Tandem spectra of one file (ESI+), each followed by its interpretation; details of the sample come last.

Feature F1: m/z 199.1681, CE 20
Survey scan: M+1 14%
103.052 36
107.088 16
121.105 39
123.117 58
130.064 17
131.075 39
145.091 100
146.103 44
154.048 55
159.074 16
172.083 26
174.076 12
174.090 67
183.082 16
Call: Ion formula probably C12H23O2+. This scan alone may not settle the call. Some main peaks are unassigned, so the spectrum may be mixed. Eluted at 0.3 min.

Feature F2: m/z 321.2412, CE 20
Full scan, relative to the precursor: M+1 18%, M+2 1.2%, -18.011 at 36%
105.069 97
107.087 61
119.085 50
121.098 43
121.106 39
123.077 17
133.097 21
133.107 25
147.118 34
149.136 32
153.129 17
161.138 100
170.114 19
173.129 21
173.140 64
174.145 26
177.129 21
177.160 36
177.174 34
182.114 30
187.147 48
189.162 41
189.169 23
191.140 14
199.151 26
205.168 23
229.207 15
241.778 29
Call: Ion formula probably C20H33O3+. Some main peaks are unassigned, so the spectrum may be mixed. Eluted at 0.8 min.

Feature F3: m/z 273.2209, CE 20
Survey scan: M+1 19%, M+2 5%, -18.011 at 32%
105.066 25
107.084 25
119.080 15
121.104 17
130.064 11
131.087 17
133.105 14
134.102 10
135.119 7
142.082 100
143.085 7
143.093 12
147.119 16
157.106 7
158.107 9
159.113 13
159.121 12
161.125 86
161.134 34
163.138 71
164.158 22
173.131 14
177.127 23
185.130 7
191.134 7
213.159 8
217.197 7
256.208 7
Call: Ion formula probably C19H29O+. This scan alone may not settle the call. Some main peaks are unassigned, so the spectrum may be mixed. Eluted at 0.9 min.

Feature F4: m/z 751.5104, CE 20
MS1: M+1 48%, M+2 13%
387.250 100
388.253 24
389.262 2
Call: Ion formula probably C44H72NaO8+. Estimated probability 0.85. Eluted at 1.6 min.

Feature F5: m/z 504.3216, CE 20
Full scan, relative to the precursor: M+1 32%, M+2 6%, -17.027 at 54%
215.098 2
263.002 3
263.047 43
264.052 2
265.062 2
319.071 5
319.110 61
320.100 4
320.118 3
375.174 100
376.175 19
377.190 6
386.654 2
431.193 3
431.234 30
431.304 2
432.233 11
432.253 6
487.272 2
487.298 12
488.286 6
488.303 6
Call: Tentatively CC(C)(C)c1cc2c(c(C(C)(C)C)c1)OP(=O)(O)Oc1c(cc(C(C)(C)C)cc1C(C)(C)C)C2 (C29H43O4P, [M+NH4]+). Estimated probability 0.60. Eluted at 1.8 min.
Ranked candidates for C29H43O4P [M+NH4]+: 0.60 CC(C)(C)c1cc2c(c(C(C)(C)C)c1)OP(=O)(O)Oc1c(cc(C(C)(C)C)cc1C(C)(C)C)C2 | 0.40 something else
Peak formulas, by exact mass: 319.110 C17H20O4P+ | 375.174 C21H28O4P+ | 377.190 C21H30O4P+ | 431.234 C25H36O4P+ | 432.233 C24H35NO4P+ | 487.298 C29H44O4P+

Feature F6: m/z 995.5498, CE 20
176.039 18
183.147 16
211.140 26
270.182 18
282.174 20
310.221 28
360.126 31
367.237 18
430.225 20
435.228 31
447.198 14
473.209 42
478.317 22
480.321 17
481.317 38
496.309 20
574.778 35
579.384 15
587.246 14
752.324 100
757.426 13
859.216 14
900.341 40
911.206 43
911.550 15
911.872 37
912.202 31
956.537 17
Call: Likely multiply charged ion. Another ion of the same compound would help confirm this. Estimated probability 0.90. The spectrum may be mixed. Eluted at 1.8 min.

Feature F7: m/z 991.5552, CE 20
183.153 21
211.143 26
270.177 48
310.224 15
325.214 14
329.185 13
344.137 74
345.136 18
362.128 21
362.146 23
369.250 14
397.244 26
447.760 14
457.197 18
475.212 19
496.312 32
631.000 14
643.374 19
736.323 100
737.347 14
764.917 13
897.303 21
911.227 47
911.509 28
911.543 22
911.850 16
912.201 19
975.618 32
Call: Likely multiply charged ion. Another ion of the same compound would help confirm this. Estimated probability 0.90. The spectrum may be mixed. Eluted at 2.0 min.

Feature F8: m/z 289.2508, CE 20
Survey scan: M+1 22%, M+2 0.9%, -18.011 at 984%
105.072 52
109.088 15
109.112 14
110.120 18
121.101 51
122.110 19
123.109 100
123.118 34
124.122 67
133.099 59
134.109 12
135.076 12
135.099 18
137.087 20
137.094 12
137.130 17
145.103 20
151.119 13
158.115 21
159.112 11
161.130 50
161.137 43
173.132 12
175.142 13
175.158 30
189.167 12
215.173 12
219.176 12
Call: Ion formula C20H33O+; adduct and structure open. Another ion of the same compound would help confirm this. Some main peaks are unassigned, so the spectrum may be mixed. Eluted at 2.2 min.

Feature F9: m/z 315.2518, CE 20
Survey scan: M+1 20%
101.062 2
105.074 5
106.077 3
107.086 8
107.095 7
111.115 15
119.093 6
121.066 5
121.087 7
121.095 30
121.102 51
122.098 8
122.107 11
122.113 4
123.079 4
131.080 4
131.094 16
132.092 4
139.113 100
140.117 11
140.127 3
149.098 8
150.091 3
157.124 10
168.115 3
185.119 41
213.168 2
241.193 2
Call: Tentatively Dibutyl sebacate, CCCCOC(=O)CCCCCCCCC(=O)OCCCC (C18H34O4, [M+H]+). Class: Fatty Acyls. Estimated probability 0.59. Eluted at 2.3 min.
Ranked candidates for C18H34O4 [M+H]+: 0.59 Dibutyl sebacate, CCCCOC(=O)CCCCCCCCC(=O)OCCCC | 0.07 bis(2-methylpropyl) decanedioate, CC(C)COC(=O)CCCCCCCCC(=O)OCC(C)C | 0.34 something else
Peak formulas, by exact mass: 107.086 C8H11+ | 121.066 C8H9O+ | 139.113 C9H15O+ | 185.119 C10H17O3+

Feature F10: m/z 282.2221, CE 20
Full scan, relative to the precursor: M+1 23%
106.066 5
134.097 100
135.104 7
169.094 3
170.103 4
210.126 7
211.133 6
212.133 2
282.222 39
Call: Tentatively N-phenyl-4-(2,4,4-trimethylpentan-2-yl)aniline, CC(C)(C)CC(C)(C)c1ccc(Nc2ccccc2)cc1 (C20H27N, [M+H]+). Class: Benzene and substituted derivatives. Estimated probability 0.57. Eluted at 2.6 min.
Ranked candidates for C20H27N [M+H]+: 0.57 N-phenyl-4-(2,4,4-trimethylpentan-2-yl)aniline, CC(C)(C)CC(C)(C)c1ccc(Nc2ccccc2)cc1 | 0.10 DBDPA, CC(C)(C)c1ccc(Nc2ccc(C(C)(C)C)cc2)cc1 | 0.06 4-(2-methylheptan-2-yl)-N-phenylaniline, CCCCCC(C)(C)c1ccc(Nc2ccccc2)cc1 | 0.27 something else
Peak formulas, by exact mass: 106.066 C7H8N+ | 134.097 C9H12N+ | 210.126 C15H16N+ | 282.222 C20H28N+ precursor

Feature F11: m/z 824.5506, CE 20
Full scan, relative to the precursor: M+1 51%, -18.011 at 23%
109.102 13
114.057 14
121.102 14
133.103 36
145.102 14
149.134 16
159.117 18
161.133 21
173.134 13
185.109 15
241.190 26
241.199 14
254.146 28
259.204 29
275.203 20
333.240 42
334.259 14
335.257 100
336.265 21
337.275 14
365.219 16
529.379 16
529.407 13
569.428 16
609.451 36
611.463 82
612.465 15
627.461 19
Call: Ion formula probably C45H79NO10P+. Another ion of the same compound would help confirm this. Estimated probability 0.53. Eluted at 2.9 min.
Peak formulas, by exact mass: 109.102 C8H13+ | 114.057 C5H8NO2+ | 145.102 C11H13+ | 149.134 C11H17+ | 159.117 C12H15+ | 161.133 C12H17+ | 173.134 C13H17+ | 259.204 C18H27O+ | 275.203 C18H27O2+ | 333.240 C21H33O3+ | 334.259 C17H36NO5+ | 335.257 C21H35O3+ | 337.275 C21H37O3+

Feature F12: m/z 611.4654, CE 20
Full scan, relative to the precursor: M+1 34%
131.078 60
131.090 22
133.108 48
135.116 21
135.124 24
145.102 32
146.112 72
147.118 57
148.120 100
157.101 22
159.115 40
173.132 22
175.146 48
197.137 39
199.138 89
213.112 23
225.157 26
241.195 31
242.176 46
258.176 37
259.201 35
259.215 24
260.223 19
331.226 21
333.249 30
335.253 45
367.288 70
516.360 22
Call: Ion formula probably C39H63O5+. This scan alone may not settle the call. Some main peaks are unassigned, so the spectrum may be mixed. Eluted at 3.0 min.

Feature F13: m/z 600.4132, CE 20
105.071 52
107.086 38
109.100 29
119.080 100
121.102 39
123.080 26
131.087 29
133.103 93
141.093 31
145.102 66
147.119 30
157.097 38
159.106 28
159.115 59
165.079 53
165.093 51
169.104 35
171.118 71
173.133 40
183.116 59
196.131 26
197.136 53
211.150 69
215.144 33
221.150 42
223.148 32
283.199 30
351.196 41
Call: Fragments with one fitting formula: 141.093 C8H13O2+, 119.080 C4H11N2O2+, 107.086 C8H11+. No formula scored well. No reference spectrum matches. Eluted at 3.0 min.

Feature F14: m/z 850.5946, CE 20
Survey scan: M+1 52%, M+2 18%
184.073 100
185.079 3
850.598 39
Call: Ion C48H85NO9P+, likely [M+H]+ of C48H84NO9P; structure open. Class: Glycerophospholipids. Estimated probability 0.88. Eluted at 3.1 min.
Peak formulas, by exact mass: 184.073 C5H15NO4P+ | 850.598 C48H85NO9P+ precursor

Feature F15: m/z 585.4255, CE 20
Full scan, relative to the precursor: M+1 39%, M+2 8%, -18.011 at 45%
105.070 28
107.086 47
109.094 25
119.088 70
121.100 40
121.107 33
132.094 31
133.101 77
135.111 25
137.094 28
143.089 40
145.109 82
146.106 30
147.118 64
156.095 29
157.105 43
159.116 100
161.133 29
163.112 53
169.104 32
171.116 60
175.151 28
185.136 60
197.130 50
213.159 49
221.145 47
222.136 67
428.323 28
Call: Ion formula C40H57O3+; adduct and structure open. This scan alone may not settle the call. Some main peaks are unassigned, so the spectrum may be mixed. Eluted at 3.1 min.

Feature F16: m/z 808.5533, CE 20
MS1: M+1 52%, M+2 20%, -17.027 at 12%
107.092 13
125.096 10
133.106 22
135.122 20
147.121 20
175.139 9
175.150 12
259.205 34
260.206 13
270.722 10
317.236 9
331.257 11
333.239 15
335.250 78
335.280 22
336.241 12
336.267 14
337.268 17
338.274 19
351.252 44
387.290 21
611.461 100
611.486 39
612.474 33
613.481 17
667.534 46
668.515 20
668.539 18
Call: Likely the lipid PE 40:6;O (C45H78NO9P, [M+H]+). This scan alone may not settle the call. Estimated probability 0.76. Eluted at 3.2 min.
Peak formulas, by exact mass: 125.096 C8H13O+ | 175.150 C13H19+ | 259.205 C18H27O+ | 333.239 C21H33O3+ | 335.280 C18H39O5+ | 336.241 C16H34NO6+ | 351.252 C21H35O4+ | 387.290 C25H39O3+ | 667.534 C43H71O5+

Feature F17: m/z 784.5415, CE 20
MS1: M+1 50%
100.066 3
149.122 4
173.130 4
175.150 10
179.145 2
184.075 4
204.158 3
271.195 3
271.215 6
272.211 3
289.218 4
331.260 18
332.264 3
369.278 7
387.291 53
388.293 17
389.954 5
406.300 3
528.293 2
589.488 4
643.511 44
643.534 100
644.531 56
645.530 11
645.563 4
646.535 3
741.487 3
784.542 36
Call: Ion formula probably C43H79NO9P+. Estimated probability 0.82. Eluted at 3.2 min.
Peak formulas, by exact mass: 175.150 C13H19+ | 289.218 C19H29O2+ | 331.260 C22H35O2+ | 387.291 C25H39O3+ | 643.534 C41H71O5+ | 784.542 C43H79NO9P+ precursor

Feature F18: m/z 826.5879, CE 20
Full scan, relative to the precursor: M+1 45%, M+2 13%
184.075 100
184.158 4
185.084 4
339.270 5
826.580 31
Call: Ion C46H85NO9P+, likely [M+H]+ of C46H84NO9P; structure open. Class: Glycerophospholipids. Estimated probability 0.84. Eluted at 3.2 min.
Peak formulas, by exact mass: 339.270 C24H35O+

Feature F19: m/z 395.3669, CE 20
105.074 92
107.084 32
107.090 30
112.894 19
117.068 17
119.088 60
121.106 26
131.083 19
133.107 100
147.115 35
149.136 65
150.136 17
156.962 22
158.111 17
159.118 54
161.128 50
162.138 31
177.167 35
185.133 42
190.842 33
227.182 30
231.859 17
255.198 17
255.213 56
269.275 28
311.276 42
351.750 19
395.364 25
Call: Ion formula probably C29H47+. This scan alone may not settle the call. Some main peaks are unassigned, so the spectrum may be mixed. Eluted at 3.3 min.

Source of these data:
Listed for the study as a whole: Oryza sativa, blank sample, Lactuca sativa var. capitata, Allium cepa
Acquired on: Waters Xevo G2 Q-Tof
This injection: tissue: leaf, stem; growth med: soil (promix and vermiculite); organism: Stevia rebaudiana
Data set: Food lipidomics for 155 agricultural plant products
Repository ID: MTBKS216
